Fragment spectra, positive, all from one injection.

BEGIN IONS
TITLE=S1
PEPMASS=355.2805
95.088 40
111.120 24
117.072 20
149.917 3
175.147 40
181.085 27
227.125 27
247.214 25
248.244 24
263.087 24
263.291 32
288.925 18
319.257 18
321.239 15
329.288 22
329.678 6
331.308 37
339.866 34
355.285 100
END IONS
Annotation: Best ion formula, uncertain: C19H40NaO4+. This ion alone may not settle the call. It comes off at 7.0 min.

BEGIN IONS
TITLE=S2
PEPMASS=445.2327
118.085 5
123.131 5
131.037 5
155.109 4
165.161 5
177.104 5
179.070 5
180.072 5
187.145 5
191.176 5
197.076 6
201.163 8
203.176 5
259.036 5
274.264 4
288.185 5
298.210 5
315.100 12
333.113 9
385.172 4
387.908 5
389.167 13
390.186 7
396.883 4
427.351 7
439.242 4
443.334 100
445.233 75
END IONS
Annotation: Best ion formula, uncertain: C20H39NaO7P+. This ion alone may not settle the call. It comes off at 7.0 min.

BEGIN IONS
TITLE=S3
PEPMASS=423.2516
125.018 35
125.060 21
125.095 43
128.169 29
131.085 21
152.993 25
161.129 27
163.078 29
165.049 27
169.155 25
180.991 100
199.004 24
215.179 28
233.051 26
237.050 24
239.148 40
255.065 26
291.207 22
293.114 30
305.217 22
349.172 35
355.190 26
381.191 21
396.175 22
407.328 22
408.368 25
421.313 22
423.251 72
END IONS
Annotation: Best ion formula, uncertain: C20H40O7P+. It comes off at 7.1 min.

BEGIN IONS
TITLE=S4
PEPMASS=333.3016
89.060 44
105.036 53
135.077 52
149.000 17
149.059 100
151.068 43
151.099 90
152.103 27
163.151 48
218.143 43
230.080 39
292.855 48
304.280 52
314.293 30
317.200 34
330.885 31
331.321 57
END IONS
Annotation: Best ion formula, uncertain: C19H41O4+. This ion alone may not settle the call. Much of the strong signal is not assigned to this ion. It comes off at 7.1 min.

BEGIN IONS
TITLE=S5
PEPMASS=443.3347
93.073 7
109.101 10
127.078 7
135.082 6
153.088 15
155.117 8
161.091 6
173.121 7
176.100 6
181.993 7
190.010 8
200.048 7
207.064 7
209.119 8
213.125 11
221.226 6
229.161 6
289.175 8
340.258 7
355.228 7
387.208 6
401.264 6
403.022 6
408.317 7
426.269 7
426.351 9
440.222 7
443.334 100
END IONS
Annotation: Best ion formula, uncertain: C23H48NaO6+. This ion alone may not settle the call. It comes off at 7.1 min.

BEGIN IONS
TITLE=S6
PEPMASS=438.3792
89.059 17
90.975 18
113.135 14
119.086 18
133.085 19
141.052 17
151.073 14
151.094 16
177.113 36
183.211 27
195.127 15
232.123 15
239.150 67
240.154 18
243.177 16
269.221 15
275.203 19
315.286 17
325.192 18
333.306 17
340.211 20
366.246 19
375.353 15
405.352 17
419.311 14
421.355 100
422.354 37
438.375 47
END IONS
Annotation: Ion formula C23H52NO6+; adduct and structure open. This scan alone may not settle the call. It comes off at 7.1 min.

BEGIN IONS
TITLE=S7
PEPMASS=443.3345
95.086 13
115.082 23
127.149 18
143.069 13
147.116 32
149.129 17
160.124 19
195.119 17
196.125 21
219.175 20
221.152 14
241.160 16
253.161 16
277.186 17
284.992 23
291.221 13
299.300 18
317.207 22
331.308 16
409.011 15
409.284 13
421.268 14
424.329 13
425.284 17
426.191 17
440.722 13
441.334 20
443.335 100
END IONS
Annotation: Best ion formula, uncertain: C23H48NaO6+. This ion alone may not settle the call. It comes off at 7.2 min.

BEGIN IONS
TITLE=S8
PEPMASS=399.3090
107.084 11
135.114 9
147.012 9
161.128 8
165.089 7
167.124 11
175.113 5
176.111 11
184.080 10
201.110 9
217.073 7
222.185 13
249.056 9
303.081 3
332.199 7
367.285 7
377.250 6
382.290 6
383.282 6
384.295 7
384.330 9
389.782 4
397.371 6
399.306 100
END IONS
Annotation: Ion formula C21H44NaO5+; adduct and structure open. This ion alone may not settle the call. It comes off at 7.2 min.

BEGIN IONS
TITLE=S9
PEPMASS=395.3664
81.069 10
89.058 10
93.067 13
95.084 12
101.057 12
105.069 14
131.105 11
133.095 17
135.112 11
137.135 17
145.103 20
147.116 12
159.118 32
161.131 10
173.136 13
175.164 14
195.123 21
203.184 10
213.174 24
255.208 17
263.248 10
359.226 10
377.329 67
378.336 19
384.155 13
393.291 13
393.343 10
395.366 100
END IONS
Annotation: Best ion formula, uncertain: C29H47+. This scan alone may not settle the call. Much of the strong signal is not assigned to this ion. It comes off at 7.3 min.

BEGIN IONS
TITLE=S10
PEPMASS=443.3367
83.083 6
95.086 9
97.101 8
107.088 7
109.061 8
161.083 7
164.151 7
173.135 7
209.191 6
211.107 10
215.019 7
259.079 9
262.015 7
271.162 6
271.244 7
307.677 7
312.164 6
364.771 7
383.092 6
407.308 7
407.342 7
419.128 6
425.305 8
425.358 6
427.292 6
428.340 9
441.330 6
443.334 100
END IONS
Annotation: Best ion formula, uncertain: C23H48NaO6+. This ion alone may not settle the call. It comes off at 7.3 min.

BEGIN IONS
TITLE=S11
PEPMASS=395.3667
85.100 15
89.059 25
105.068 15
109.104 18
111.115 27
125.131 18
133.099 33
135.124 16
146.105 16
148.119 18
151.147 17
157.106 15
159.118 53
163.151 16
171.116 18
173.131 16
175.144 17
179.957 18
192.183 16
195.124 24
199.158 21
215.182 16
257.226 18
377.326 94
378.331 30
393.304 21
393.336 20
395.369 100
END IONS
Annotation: Best ion formula, uncertain: C29H47+. This scan alone may not settle the call. Much of the strong signal is not assigned to this ion. It comes off at 7.3 min.

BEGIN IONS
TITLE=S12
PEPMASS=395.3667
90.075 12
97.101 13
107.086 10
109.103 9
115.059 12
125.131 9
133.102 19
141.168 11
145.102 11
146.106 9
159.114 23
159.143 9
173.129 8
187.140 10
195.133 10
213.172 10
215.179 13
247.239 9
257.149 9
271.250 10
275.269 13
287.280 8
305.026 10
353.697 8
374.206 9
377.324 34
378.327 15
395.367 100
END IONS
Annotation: Best ion formula, uncertain: C29H47+. This scan alone may not settle the call. It comes off at 7.3 min.

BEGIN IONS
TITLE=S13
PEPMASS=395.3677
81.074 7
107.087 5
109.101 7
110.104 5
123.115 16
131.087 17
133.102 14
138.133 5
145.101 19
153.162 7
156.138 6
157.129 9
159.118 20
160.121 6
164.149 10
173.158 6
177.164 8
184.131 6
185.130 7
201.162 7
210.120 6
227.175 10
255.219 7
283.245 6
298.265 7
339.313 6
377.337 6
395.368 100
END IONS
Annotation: Fragment formulas: 177.164 C13H21+, 159.118 C12H15+, 145.101 C11H13+, 133.102 C10H13+, 131.087 C10H11+, 123.115 C9H15+. Best ion formula, uncertain: C29H47+. It comes off at 7.4 min.

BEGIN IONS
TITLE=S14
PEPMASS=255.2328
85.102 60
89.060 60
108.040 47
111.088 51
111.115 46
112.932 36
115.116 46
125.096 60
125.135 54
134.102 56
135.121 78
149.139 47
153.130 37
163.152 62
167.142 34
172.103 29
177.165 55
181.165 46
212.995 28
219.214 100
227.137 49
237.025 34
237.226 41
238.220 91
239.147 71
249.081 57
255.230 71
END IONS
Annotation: Best ion formula, uncertain: C16H31O2+. Much of the strong signal is not assigned to this ion. It comes off at 7.4 min.

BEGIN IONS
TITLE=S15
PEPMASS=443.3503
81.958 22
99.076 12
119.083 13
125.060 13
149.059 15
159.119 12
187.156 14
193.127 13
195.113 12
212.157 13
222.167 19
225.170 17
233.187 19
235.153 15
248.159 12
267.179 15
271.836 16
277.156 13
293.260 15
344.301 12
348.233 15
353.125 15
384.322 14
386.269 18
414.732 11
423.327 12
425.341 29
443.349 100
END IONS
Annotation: Fragments: 425.341 C29H45O2+, 149.059 C9H9O2+. Best ion formula, uncertain: C29H47O3+. Much of the strong signal is not assigned to this ion. It comes off at 7.4 min.

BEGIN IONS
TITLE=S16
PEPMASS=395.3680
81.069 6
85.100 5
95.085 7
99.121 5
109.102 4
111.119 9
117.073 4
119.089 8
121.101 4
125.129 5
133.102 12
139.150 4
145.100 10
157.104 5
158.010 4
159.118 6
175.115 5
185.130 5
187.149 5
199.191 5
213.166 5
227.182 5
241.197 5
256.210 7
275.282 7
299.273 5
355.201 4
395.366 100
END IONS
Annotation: Best ion formula, uncertain: C29H47+. It comes off at 7.4 min.

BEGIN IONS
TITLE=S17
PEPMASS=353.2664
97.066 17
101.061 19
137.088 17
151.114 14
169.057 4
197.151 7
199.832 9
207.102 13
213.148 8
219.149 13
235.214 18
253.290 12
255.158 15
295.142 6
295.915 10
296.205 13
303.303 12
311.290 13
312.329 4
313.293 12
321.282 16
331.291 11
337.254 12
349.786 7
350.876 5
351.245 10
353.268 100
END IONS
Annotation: Ion formula C19H38NaO4+; adduct and structure open. This ion alone may not settle the call. Much of the strong signal is not assigned to this ion. It comes off at 7.4 min.

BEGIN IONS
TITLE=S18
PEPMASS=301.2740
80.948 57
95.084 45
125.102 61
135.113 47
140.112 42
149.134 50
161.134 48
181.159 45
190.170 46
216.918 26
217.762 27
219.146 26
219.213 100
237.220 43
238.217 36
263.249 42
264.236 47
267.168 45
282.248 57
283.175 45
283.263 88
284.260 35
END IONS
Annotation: Ion formula C18H37O3+; adduct and structure open. Much of the strong signal is not assigned to this ion. It comes off at 7.5 min.

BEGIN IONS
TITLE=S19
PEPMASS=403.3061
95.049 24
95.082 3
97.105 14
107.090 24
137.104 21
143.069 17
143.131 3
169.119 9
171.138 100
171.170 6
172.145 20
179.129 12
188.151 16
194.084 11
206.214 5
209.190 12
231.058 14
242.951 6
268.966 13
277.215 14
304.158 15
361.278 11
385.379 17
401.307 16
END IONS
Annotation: [M+H]+ of C22H42O6; best candidate, uncertain: Triethylene glycol bis(2-ethylhexanoate), CCCCC(CC)C(=O)OCCOCCOCCOC(=O)C(CC)CCCC. Much of the strong signal is not assigned to this ion. It comes off at 7.7 min.

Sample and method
Mass spectrometer: maXis
Run details: method: C18 positive ESI, maXis Q-TOF; run type: blank
Data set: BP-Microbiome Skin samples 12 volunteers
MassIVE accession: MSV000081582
